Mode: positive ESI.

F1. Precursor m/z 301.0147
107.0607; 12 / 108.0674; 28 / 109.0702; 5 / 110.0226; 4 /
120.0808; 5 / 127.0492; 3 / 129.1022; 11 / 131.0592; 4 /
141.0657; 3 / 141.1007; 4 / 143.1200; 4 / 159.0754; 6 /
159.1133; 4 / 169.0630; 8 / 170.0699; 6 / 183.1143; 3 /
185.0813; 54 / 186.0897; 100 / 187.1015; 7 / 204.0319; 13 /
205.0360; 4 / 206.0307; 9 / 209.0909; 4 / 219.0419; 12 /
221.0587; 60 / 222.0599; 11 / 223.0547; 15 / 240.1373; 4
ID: Precursor loses SO3 to 221.0587. Candidate ion formulas, none certain: C10H10ClN4O3S+ 0.15. Retention time: 49 s.

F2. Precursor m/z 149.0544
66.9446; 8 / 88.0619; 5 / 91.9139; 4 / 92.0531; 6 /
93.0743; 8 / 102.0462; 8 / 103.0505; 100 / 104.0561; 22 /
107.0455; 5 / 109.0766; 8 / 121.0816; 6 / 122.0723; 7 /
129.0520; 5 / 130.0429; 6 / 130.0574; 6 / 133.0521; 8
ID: Candidate ion formulas, none certain: C4H9N2O4+ 0.29. Retention time: 33 s.

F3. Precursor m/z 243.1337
95.0687; 6 / 98.0257; 11 / 103.0547; 6 "C8H7+" / 110.0227; 48 "C5H4NO2+" /
110.0703; 21 / 111.0915; 7 "C6H11N2+" / 112.0789; 9 / 113.1073; 41 "C6H13N2+" /
120.0799; 32 / 124.0372; 16 / 127.0524; 7 / 129.1023; 17 /
130.0111; 7 / 132.1007; 8 "C6H14NO2+" / 141.1023; 100 "C7H13N2O+" / 144.0800; 10 "C10H10N+ loss of CH9NO4" /
150.0919; 10 "C9H12NO+ loss of C2H7NO3" / 156.0320; 6 / 159.0945; 7 / 164.0363; 8 /
166.0852; 50 "C9H12NO2+ loss of C2H7NO2" / 169.0943; 7 / 184.0897; 6 / 187.1062; 9 "C8H15N2O3+ loss of C3H4O" /
200.1411; 11 / 212.0931; 16 / 222.1241; 10 / 241.1007; 8
ID: Best ion formula, uncertain: C11H19N2O4+. (p = 0.78). Retention time: 36 s.

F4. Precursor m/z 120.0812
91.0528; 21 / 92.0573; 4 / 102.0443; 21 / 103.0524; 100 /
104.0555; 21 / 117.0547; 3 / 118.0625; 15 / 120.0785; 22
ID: Best ion formula, uncertain: C8H10N+. A better scan would help confirm this. Retention time: 34 s.

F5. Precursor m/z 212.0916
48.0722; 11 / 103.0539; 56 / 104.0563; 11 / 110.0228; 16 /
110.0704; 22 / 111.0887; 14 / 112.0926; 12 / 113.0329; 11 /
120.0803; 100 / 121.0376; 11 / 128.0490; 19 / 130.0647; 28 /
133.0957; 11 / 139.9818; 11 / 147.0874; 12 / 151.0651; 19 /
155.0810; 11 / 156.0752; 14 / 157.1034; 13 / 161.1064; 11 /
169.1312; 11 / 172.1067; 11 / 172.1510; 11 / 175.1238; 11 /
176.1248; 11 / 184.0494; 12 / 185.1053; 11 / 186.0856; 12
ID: C10H14NO4+; most likely C10H13NO4 as [M+H]+. No structure assigned. Much of the strong signal is not assigned to this ion. Retention time: 44 s.

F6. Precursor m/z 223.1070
103.0544; 26 "C8H7+" / 107.0599; 15 "C6H7N2+" / 108.0674; 25 "C6H8N2+•" / 120.0806; 100 /
121.0831; 11 / 131.0477; 4 "C9H7O+ loss of C2H8N2O2" / 159.0775; 5 / 166.0845; 9 "C9H12NO2+ loss of C2H3NO" /
185.0810; 32 / 186.0886; 22 / 187.0922; 4 / 221.0581; 6
ID: Likely Glycyl-phenylalanine, NCC(=O)NC(Cc1ccccc1)C(=O)O or a close isomer (C11H14N2O3, [M+H]+). Class: Carboxylic acids and derivatives. (p = 0.72). Retention time: 57 s.
Possible structures for C11H14N2O3 [M+H]+ (probability): Glycyl-phenylalanine, NCC(=O)NC(Cc1ccccc1)C(=O)O (72%); other (28%)

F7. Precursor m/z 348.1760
98.0602; 13 "C5H8NO+" / 102.0548; 29 "C4H8NO2+" / 110.0691; 15 / 115.0881; 7 /
118.0856; 10 "C5H12NO2+" / 120.0817; 7 / 126.0545; 53 "C6H8NO2+" / 127.0562; 9 /
129.0661; 10 "C5H9N2O2+" / 129.1013; 20 / 132.1008; 16 "C6H14NO2+" / 136.0399; 12 "C7H6NO2+" /
136.0740; 10 "C8H10NO+" / 144.0645; 58 "C6H10NO3+" / 147.1114; 7 "C6H15N2O2+" / 152.1443; 7 /
153.0643; 15 "C7H9N2O2+" / 154.0495; 42 "C7H8NO3+" / 169.1331; 8 "C9H17N2O+" / 170.0926; 12 "C7H12N3O2+" /
171.0767; 35 "C7H11N2O3+" / 172.0614; 8 / 189.0864; 100 "C7H13N2O4+" / 197.1299; 26 /
201.1233; 17 "C9H17N2O3+" / 217.0809; 21 "C8H13N2O5+" / 225.1275; 10 / 243.1343; 16 "C11H19N2O4+"
ID: [M+H]+ of C14H25N3O7; a weak lead is Ser-Glu-Ile, CCC(C)C(NC(=O)C(CCC(=O)O)NC(=O)C(N)CO)C(=O)O or something close to it. (p = 0.51). Retention time: 54 s.
Possible structures for C14H25N3O7 [M+H]+ (probability): Ser-Glu-Leu, CC(C)CC(NC(=O)C(CCC(=O)O)NC(=O)C(N)CO)C(=O)O (12%); Ser-Glu-Ile, CCC(C)C(NC(=O)C(CCC(=O)O)NC(=O)C(N)CO)C(=O)O (10%); other (78%)

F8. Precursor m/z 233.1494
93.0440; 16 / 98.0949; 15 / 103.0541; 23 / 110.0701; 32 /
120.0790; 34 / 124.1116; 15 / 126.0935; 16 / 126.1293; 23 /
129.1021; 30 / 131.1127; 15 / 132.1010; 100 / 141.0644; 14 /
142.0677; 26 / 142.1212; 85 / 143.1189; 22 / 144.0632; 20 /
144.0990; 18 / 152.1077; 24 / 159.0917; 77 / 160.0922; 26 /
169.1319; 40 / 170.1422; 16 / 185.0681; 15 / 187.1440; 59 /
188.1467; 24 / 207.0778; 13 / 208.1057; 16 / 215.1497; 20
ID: C10H21N2O4+; most likely C10H20N2O4 as [M+H]+. No structure assigned. Retention time: 35 s.

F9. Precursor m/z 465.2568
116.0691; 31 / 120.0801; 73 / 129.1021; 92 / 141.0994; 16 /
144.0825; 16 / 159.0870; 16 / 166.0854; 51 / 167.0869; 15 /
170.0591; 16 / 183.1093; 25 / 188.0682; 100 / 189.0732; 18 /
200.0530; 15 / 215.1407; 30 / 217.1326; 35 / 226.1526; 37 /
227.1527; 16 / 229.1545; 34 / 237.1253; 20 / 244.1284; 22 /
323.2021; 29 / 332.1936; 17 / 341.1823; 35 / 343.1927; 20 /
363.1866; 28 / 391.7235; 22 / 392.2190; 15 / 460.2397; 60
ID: Fragments with one fitting formula: 116.0691 C5H10NO2+. Retention time: 58 s.

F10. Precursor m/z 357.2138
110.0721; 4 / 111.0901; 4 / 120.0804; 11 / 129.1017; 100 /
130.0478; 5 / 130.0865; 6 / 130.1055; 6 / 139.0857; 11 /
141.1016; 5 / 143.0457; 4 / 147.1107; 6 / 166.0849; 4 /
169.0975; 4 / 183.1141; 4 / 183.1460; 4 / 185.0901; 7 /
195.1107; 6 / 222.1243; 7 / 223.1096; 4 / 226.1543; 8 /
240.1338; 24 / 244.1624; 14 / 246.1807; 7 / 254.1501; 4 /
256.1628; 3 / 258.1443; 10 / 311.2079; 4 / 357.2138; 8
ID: Fragments with one fitting formula: 130.0865 C6H12NO2+. Candidate ion formulas, none certain: C16H29N4O5+ 0.08. Retention time: 42 s.

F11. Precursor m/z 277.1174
91.0528; 19 "C7H7+" / 107.0515; 20 / 110.0700; 31 / 120.0806; 100 /
129.1016; 41 / 130.0660; 31 / 131.0500; 18 / 132.0792; 34 "C9H10N+" /
133.0589; 16 / 144.0771; 21 / 146.0612; 21 / 149.0213; 25 /
152.9488; 22 / 158.0574; 22 / 159.0908; 31 "C10H11N2+" / 166.0865; 45 "C9H12NO2+" /
173.0597; 20 "C11H9O2+" / 175.0856; 36 "C10H11N2O+" / 175.1126; 16 / 176.0718; 15 /
179.0825; 20 / 182.0606; 29 "C12H8NO+ loss of C2H9NO3" / 191.0825; 19 / 200.0677; 30 /
217.0976; 20 "C12H13N2O2+ loss of C2H4O2" / 221.0911; 22 "C11H13N2O3+ loss of C3H4O" / 234.1255; 35 / 236.1405; 18
ID: Best ion formula, uncertain: C14H17N2O4+. (p = 0.84). Retention time: 62 s.
Possible structures (probability): Aspartame, COC(=O)C(Cc1ccccc1)NC(=O)C(N)CC(=O)O as [M+H-H2O]+ (26%); methyl 2-[(2S,5S)-5-benzyl-3,6-dioxopiperazin-2-yl]acetate, COC(=O)CC1NC(=O)C(Cc2ccccc2)NC1=O as [M+H]+ (3%); other (71%)

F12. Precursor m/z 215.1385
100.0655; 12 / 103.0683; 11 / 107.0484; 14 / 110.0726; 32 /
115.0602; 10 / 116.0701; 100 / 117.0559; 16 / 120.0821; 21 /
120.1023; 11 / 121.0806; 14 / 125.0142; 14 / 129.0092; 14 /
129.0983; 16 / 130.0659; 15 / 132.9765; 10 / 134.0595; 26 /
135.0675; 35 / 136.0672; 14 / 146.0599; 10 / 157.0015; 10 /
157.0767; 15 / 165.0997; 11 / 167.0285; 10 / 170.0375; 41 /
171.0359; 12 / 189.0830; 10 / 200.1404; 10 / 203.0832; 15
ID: Best ion formula, uncertain: C10H19N2O3+. Retention time: 36 s.

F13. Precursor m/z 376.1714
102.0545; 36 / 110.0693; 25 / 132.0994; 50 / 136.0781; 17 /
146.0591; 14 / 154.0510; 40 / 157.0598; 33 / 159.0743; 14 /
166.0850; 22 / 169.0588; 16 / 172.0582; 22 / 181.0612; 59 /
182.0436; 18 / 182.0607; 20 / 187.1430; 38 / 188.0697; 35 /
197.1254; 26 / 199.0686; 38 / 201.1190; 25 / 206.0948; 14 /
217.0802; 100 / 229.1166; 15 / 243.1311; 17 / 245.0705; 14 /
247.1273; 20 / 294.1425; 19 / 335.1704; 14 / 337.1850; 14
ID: Precursor loses C5H7NO3 to 247.1273. Fragments with one fitting formula: 157.0598 C6H9N2O3+, 102.0545 C4H8NO2+. Retention time: 63 s.

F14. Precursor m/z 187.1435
97.0718; 8 / 103.0501; 8 "C3H7N2O2+ loss of C6H12" / 109.9665; 7 / 110.9758; 8 /
113.1069; 10 "C6H13N2+ loss of C3H6O2" / 116.0730; 10 / 118.0646; 8 / 122.0721; 9 /
126.0862; 9 / 128.9368; 13 / 129.1016; 10 / 130.0655; 11 /
132.0795; 8 / 132.1009; 100 "C6H14NO2+ loss of C3H5N" / 136.9552; 9 / 141.1082; 10 /
142.9869; 9 / 143.1156; 10 / 146.9935; 7 / 147.0537; 11 /
154.1246; 9 / 158.1057; 9 / 164.9975; 10 / 169.9725; 8 /
170.0813; 9 / 174.9030; 8 / 176.9277; 12 / 185.0783; 8
ID: C9H19N2O2+; most likely C9H18N2O2 as [M+H]+. No structure assigned. (p = 0.75). Retention time: 41 s.

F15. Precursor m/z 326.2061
110.0719; 12 / 112.0860; 10 "C5H10N3+" / 116.0706; 26 "C5H10NO2+" / 122.0698; 7 "C6H8N3+" /
129.1014; 26 / 130.1079; 8 / 136.0736; 10 / 139.0532; 7 "C11H7+" /
140.0157; 6 / 144.0620; 7 / 152.0954; 6 / 153.0640; 6 /
155.0786; 7 / 156.0765; 9 "C6H10N3O2+" / 157.0602; 6 "C6H9N2O3+" / 181.0990; 7 /
183.1140; 6 / 183.1468; 7 / 185.0913; 6 "C8H13N2O3+" / 187.1069; 11 "C8H15N2O3+" /
196.1450; 10 / 199.1087; 7 / 209.1002; 6 / 211.1463; 6 /
213.1224; 100 "C10H17N2O3+" / 214.1235; 13 / 240.1338; 7 "C11H18N3O3+ loss of C5H10O" / 308.1641; 6
ID: Best ion formula, uncertain: C16H28N3O4+. (p = 0.69). Retention time: 49 s.
Possible structures for C16H27N3O4 [M+H]+ (probability): Ile-Pro-Pro, CCC(C)C(N)C(=O)N1CCCC1C(=O)N1CCCC1C(=O)O (39%); Leu-Pro-Pro, CC(C)CC(N)C(=O)N1CCCC1C(=O)N1CCCC1C(=O)O (18%); other (43%)

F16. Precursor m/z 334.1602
110.0700; 16 "C5H8N3+" / 112.0368; 16 / 115.0504; 32 "C4H7N2O2+" / 120.0796; 14 /
124.0364; 10 / 129.1021; 24 / 130.0517; 23 "C8H6N2+•" / 130.0860; 13 "C6H12NO2+" /
131.0804; 11 "C5H11N2O2+" / 132.0797; 16 "C9H10N+" / 132.1016; 26 "C6H14NO2+" / 141.1022; 25 "C7H13N2O+" /
157.0598; 100 "C6H9N2O3+" / 159.0904; 66 "C10H11N2+" / 166.0850; 16 "C9H12NO2+" / 167.0430; 11 /
170.0594; 23 "C11H8NO+" / 173.1281; 12 "C8H17N2O2+" / 175.0705; 33 "C6H11N2O4+" / 185.0663; 11 "C5H13O7+" /
185.1636; 15 "C10H21N2O+" / 187.1053; 15 / 201.0847; 11 / 201.1229; 38 "C9H17N2O3+" /
203.0634; 12 / 212.0923; 21 "C10H14NO4+" / 233.1466; 11 / 247.1275; 17 "C10H19N2O5+ loss of C3H5NO2"
ID: C13H24N3O7+; most likely C13H23N3O7 as [M+H]+. No structure assigned. (p = 0.92). Retention time: 47 s.
Possible structures for C13H23N3O7 [M+H]+ (probability): Ser-Asp-Leu, CC(C)CC(NC(=O)C(CC(=O)O)NC(=O)C(N)CO)C(=O)O (8%); Ser-Asp-Ile, CCC(C)C(NC(=O)C(CC(=O)O)NC(=O)C(N)CO)C(=O)O (4%); other (88%)

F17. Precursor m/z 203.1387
91.0535; 7 "C7H7+" / 93.0449; 7 "C5H5N2+" / 102.0447; 11 / 103.0543; 32 "C8H7+" /
104.0603; 10 / 110.0686; 10 / 111.0899; 7 / 114.1069; 7 /
114.9451; 7 / 118.0631; 9 / 119.0704; 10 "C5H11O3+ loss of C4H8N2" / 120.0809; 100 /
121.0848; 15 / 122.0615; 7 / 129.0992; 9 / 130.0639; 41 /
132.1018; 48 "C6H14NO2+ loss of C3H5NO" / 132.1321; 9 / 139.0841; 20 / 140.0877; 7 /
142.8681; 7 / 147.0537; 7 / 158.0588; 9 / 162.0895; 9 /
166.0948; 11 / 167.0797; 9 / 176.0932; 7 / 195.0774; 7
ID: C9H19N2O3+; most likely C9H18N2O3 as [M+H]+. No structure assigned. (p = 0.80). Retention time: 36 s.

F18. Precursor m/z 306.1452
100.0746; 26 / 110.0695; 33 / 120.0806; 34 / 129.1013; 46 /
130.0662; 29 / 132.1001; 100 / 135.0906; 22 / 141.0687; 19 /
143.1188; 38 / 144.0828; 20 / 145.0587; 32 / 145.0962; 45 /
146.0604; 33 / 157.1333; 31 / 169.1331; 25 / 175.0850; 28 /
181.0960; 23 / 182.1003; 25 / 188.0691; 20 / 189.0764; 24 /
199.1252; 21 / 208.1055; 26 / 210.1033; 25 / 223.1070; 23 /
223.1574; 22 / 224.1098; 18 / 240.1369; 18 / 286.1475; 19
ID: Fragments with one fitting formula: 145.0962 C6H13N2O2+. Retention time: 58 s.

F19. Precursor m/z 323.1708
93.0678; 10 / 103.0538; 19 "C8H7+" / 110.0702; 20 "C5H8N3+" / 113.0710; 48 "C5H9N2O+" /
116.0714; 12 "C5H10NO2+" / 120.0807; 100 / 121.0826; 9 / 130.0635; 14 "C9H8N+" /
132.0794; 8 "C9H10N+" / 136.0752; 9 "C8H10NO+" / 141.0664; 12 "C6H9N2O2+" / 146.0619; 13 /
149.0615; 14 / 150.0565; 10 / 159.0593; 9 / 159.0908; 9 "C10H11N2+" /
166.0861; 55 "C9H12NO2+" / 175.0832; 9 / 177.0757; 10 "C8H9N4O+" / 211.1434; 10 "C11H19N2O2+" /
213.1215; 52 "C10H17N2O3+" / 215.1141; 23 "C8H15N4O3+" / 222.1220; 9 "C11H16N3O2+" / 243.1116; 36 "C14H15N2O2+ loss of CH8N2O2" /
249.0967; 13 "C11H13N4O3+ loss of C4H10O" / 260.1373; 12 "C14H18N3O2+ loss of CH5NO2" / 289.1184; 35 / 306.1489; 16
ID: C15H23N4O4+; most likely C15H22N4O4 as [M+H]+. No structure assigned. (p = 0.80). Retention time: 64 s.

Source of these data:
Species: Homo sapiens
MS platform: maXis
Preparation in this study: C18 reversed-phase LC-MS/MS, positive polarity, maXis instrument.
Run details: material: stool; clinical group: inflammatory bowel disease; method: C18 LC-MS/MS, positive mode, maXis
Study: IBD Biobank Stool Samples - C18-LC-MS/MS Positive Polarity
